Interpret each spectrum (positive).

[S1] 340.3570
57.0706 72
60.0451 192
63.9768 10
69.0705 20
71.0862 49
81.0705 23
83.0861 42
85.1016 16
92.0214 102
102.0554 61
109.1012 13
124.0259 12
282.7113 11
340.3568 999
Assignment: [M+H]+ of C22H45NO; a weak lead is N-icosylacetamide, CCCCCCCCCCCCCCCCCCCCNC(C)=O or something close to it. Elutes at 11.8 min.
Chance of each structure for C22H45NO [M+H]+: 0.27 N-icosylacetamide, CCCCCCCCCCCCCCCCCCCCNC(C)=O; 0.73 something else
Fragment ions: 57.0706 = C4H9+; 60.0451 = C2H6NO+; 69.0705 = C5H9+; 71.0862 = C5H11+; 81.0705 = C6H9+; 83.0861 = C6H11+; 85.1016 = C6H13+; 109.1012 = C8H13+; 340.3568 = C22H46NO+ (precursor)

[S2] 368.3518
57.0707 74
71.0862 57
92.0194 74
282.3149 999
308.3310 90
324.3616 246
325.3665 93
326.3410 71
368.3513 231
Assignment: The ion is C23H46NO2+. Elutes at 9.8 min.

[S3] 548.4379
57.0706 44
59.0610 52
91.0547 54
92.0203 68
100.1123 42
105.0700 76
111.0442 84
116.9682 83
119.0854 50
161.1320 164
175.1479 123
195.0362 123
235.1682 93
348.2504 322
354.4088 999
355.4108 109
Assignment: Small ions: 111.0442 C6H7O2+, 105.0700 C8H9+, 91.0547 C7H7+, 59.0610 C2H7N2+. No confident formula. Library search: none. Elutes at 8.9 min.

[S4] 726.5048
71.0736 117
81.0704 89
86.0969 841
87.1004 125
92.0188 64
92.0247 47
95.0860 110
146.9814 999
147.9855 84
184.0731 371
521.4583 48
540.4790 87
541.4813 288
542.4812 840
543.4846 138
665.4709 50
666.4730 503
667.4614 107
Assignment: Ion C38H74NNaO8P+, likely [M+Na]+ of C38H74NO8P; structure open. Class: Glycerophospholipids. Elutes at 11.1 min.
Fragment ions: 81.0704 = C6H9+; 86.0969 = C5H12N+; 95.0860 = C7H11+; 146.9814 = C2H5NaO4P+; 521.4583 = C33H61O4+; 540.4790 = C36H62NO2+ (loss of C2H12NaO6P)

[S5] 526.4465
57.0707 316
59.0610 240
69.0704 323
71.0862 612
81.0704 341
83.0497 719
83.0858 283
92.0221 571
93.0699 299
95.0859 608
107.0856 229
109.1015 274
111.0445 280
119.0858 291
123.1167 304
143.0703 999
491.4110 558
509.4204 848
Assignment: Tentative composition C31H60NO5+. Elutes at 8.3 min.
Fragment ions: 57.0707 = C4H9+; 69.0704 = C5H9+; 71.0862 = C5H11+; 81.0704 = C6H9+; 83.0497 = C5H7O+; 83.0858 = C6H11+; 93.0699 = C7H9+; 95.0859 = C7H11+; 107.0856 = C8H11+; 109.1015 = C8H13+; 111.0445 = C6H7O2+; 119.0858 = C9H11+; 123.1167 = C9H15+; 143.0703 = C7H11O3+; 491.4110 = C31H55O4+ (loss of H2O + NH3); 509.4204 = C31H57O5+ (loss of NH3)

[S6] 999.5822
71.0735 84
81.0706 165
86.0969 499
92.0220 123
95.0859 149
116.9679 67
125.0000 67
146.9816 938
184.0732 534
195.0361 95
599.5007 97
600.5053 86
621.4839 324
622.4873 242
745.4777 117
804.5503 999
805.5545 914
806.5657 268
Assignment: Small ions: 95.0859 C7H11+, 86.0969 C5H12N+, 81.0706 C6H9+. No confident formula. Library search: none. Elutes at 12.4 min.

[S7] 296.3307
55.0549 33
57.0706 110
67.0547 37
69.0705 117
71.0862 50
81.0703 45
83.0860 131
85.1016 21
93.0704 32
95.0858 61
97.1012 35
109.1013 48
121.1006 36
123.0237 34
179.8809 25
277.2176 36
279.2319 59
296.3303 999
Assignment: Tentative composition C20H42N+. Elutes at 8.4 min.
Fragment ions: 55.0549 = C4H7+; 57.0706 = C4H9+; 67.0547 = C5H7+; 69.0705 = C5H9+; 71.0862 = C5H11+; 81.0703 = C6H9+; 83.0860 = C6H11+; 85.1016 = C6H13+; 95.0858 = C7H11+; 97.1012 = C7H13+ (loss of C13H29N); 109.1013 = C8H13+ (loss of C12H29N); 296.3303 = C20H42N+ (precursor)

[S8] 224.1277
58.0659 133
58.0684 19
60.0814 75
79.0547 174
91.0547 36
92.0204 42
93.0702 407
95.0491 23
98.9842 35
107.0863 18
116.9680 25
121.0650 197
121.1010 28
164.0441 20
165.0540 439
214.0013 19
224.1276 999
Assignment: The ion is C12H18NO3+. Elutes at 9.5 min.
Chance of each structure for C12H18NO3 [M]+: 0.10 tyrosine betaine, C[N+](C)(C)C(Cc1ccc(O)cc1)C(=O)O; 0.05 C[N+](C)(C)CC(OC(=O)O)c1ccccc1 (in silico); 0.85 something else
Fragment ions: 58.0659 = C3H8N+ (loss of C9H10O3); 60.0814 = C3H10N+ (loss of C9H8O3); 79.0547 = C6H7+ (loss of C6H11NO3); 91.0547 = C7H7+ (loss of C5H11NO3); 93.0702 = C7H9+ (loss of C5H9NO3); 95.0491 = C6H7O+ (loss of C6H11NO2); 107.0863 = C8H11+ (loss of C4H7NO3); 121.0650 = C8H9O+ (loss of C4H9NO2); 121.1010 = C9H13+ (loss of C3H5NO3); 224.1276 = C12H18NO3+ (precursor)

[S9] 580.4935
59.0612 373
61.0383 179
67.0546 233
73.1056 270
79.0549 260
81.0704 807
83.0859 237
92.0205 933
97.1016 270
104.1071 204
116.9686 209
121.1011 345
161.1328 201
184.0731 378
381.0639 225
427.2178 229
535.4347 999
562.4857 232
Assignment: Neutral losses: H2O to 562.4857. Small ions: 161.1328 C12H17+, 121.1011 C9H13+, 104.1071 C5H14NO+, 97.1016 C7H13+, 83.0859 C6H11+, 81.0704 C6H9+, 79.0549 C6H7+, 67.0546 C5H7+. No confident formula. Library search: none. Elutes at 8.8 min.

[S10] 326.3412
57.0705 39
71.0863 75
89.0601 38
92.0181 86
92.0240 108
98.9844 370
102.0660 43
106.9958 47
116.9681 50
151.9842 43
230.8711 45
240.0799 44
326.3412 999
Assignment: Tentative composition C21H44NO+. The call may need more than this one scan. Elutes at 10.4 min.

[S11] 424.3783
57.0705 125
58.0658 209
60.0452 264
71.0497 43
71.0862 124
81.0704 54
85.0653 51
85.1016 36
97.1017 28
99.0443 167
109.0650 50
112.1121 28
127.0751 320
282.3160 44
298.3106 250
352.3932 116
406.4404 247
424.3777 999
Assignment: Small ions: 112.1121 C7H14N+, 109.0650 C7H9O+, 99.0443 C5H7O2+, 97.1017 C7H13+, 85.1016 C6H13+, 85.0653 C5H9O+, 81.0704 C6H9+, 71.0862 C5H11+, 71.0497 C4H7O+, 57.0705 C4H9+. No confident formula. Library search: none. Elutes at 8.6 min.

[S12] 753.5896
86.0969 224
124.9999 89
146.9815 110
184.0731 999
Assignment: Tentative composition C41H83N2NaO6P+. A better scan would help confirm this. Elutes at 11.8 min.
Fragment ions: 86.0969 = C5H12N+; 146.9815 = C2H5NaO4P+

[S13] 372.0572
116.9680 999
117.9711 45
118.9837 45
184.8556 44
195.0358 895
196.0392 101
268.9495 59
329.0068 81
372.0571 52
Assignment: Formula candidates: C16H16FKN3O2S+ (66% of fragment height). If right, neutral C16H16FN3O2S, [M+K]+. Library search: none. Elutes at 11.3 min.

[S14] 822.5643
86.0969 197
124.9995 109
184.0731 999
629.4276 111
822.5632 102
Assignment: Ion C46H81NO9P+, likely [M+H]+ of C46H80NO9P; structure open. Class: Glycerophospholipids. Elutes at 10.4 min.
Fragment ions: 86.0969 = C5H12N+; 124.9995 = C2H6O4P+; 184.0731 = C5H15NO4P+; 822.5632 = C46H81NO9P+ (precursor)

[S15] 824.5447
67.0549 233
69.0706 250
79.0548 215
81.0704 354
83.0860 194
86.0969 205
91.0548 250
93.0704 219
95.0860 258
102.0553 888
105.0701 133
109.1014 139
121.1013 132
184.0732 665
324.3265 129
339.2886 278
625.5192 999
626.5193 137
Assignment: The ion is C45H79NO10P+. Class: Glycerophospholipids. Elutes at 12.2 min.
Fragment ions: 67.0549 = C5H7+; 69.0706 = C5H9+; 79.0548 = C6H7+; 81.0704 = C6H9+; 83.0860 = C6H11+; 86.0969 = C5H12N+; 91.0548 = C7H7+; 93.0704 = C7H9+; 95.0860 = C7H11+; 102.0553 = C4H8NO2+; 105.0701 = C8H9+; 109.1014 = C8H13+; 121.1013 = C9H13+; 184.0732 = C5H15NO4P+; 324.3265 = C21H42NO+

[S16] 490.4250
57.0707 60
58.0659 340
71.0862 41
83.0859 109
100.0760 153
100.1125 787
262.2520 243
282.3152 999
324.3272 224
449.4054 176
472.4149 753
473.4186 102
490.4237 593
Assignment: Tentative composition C31H56NO3+. Elutes at 11.4 min.
Fragment ions: 57.0707 = C4H9+; 58.0659 = C3H8N+; 71.0862 = C5H11+; 83.0859 = C6H11+; 100.0760 = C5H10NO+; 100.1125 = C6H14N+; 282.3152 = C19H40N+; 324.3272 = C21H42NO+ (loss of C10H14O2); 472.4149 = C31H54NO2+ (loss of H2O); 490.4237 = C31H56NO3+ (precursor)

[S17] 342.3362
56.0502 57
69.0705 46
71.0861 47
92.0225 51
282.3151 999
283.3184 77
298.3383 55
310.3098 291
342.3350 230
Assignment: The ion is C21H44NO2+. Elutes at 10.3 min.

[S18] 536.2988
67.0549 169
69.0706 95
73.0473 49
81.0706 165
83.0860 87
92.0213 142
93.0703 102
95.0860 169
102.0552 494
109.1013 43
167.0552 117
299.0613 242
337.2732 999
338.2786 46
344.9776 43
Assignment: Small ions: 102.0552 C4H8NO2+, 95.0860 C7H11+, 93.0703 C7H9+, 83.0860 C6H11+, 81.0706 C6H9+, 67.0549 C5H7+. No confident formula. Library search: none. Elutes at 13.9 min.

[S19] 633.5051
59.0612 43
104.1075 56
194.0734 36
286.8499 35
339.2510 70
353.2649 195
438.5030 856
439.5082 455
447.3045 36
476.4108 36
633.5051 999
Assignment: Tentative composition C37H70NaO6+. This ion alone may not settle the call. Elutes at 10.7 min.

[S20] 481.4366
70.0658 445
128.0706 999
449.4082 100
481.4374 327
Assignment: Tentative composition C29H57N2O3+. This ion alone may not settle the call. Elutes at 12.8 min.
Fragment ions: 70.0658 = C4H8N+; 128.0706 = C6H10NO2+; 481.4374 = C29H57N2O3+ (precursor)

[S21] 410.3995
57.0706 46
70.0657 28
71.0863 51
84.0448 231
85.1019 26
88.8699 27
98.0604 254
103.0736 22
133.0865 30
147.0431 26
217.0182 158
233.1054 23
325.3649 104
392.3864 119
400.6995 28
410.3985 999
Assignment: Small ions: 133.0865 C6H13O3+, 98.0604 C5H8NO+, 85.1019 C6H13+, 84.0448 C4H6NO+, 71.0863 C5H11+, 70.0657 C4H8N+, 57.0706 C4H9+. No confident formula. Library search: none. Elutes at 12.9 min.

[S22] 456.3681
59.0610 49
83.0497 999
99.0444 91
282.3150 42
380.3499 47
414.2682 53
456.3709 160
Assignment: Formula candidates: C26H50NO5+ (51% of fragment height). If right, neutral C26H49NO5, [M+H]+. Assuming C26H50NO5+: fragments: 99.0444 C5H7O2+, 83.0497 C5H7O+. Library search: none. Elutes at 9.2 min.

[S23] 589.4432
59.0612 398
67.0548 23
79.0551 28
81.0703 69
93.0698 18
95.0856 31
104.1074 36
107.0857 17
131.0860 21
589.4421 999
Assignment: Small ions: 131.0860 C10H11+, 104.1074 C5H14NO+, 95.0856 C7H11+, 81.0703 C6H9+, 67.0548 C5H7+. No confident formula. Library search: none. Elutes at 8.9 min.

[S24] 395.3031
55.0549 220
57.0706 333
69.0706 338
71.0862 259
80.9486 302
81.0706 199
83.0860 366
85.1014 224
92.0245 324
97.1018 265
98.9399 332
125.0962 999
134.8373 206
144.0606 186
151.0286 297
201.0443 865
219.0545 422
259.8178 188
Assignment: Small ions: 125.0962 C8H13O+, 97.1018 C7H13+, 92.0245 C4H2N3+, 85.1014 C6H13+, 83.0860 C6H11+, 81.0706 C6H9+, 71.0862 C5H11+, 69.0706 C5H9+, 55.0549 C4H7+. No confident formula. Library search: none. Elutes at 8.9 min.

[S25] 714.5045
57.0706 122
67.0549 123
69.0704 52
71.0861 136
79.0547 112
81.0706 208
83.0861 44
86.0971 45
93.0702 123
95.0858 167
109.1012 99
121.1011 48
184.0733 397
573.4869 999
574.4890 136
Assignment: The ion is C39H73NO8P+. Class: Glycerophospholipids. Elutes at 13.0 min.
Fragment ions: 57.0706 = C4H9+; 67.0549 = C5H7+; 69.0704 = C5H9+; 71.0861 = C5H11+; 79.0547 = C6H7+; 81.0706 = C6H9+; 83.0861 = C6H11+; 86.0971 = C5H12N+; 93.0702 = C7H9+; 95.0858 = C7H11+; 109.1012 = C8H13+; 121.1011 = C9H13+; 184.0733 = C5H15NO4P+

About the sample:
Species: Homo sapiens
MS platform: Q-Exactive MS
Study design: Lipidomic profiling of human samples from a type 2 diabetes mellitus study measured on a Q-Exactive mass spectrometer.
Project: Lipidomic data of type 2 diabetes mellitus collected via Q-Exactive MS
Tags: metabolomics
